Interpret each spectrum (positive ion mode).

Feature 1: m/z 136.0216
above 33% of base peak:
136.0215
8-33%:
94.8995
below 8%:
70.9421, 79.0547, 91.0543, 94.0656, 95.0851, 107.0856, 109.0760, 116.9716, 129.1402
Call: Reads as inorganic or metal-containing ion. This scan alone may not settle the call. (p = 0.78). Retention 521 s.

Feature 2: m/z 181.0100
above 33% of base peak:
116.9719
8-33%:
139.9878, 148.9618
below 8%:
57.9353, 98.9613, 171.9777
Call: Reads as inorganic or metal-containing ion. (p = 0.80). Retention 520 s.

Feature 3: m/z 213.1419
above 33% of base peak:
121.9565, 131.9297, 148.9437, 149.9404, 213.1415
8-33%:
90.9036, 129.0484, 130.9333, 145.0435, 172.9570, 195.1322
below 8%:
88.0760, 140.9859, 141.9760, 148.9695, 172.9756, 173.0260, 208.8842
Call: Reads as inorganic or metal-containing ion. This scan alone may not settle the call. (p = 0.78). Retention 521 s.

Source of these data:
Organism or sample type: Mus musculus
Acquired on: Q Exactive
Sample metadata: extract: methanol-water (1:1); method: C18 reverse phase, positive ESI, Q Exactive; sex: female; material: ovary
Study: ABX 3D Mouse Plates 17-21
Accession: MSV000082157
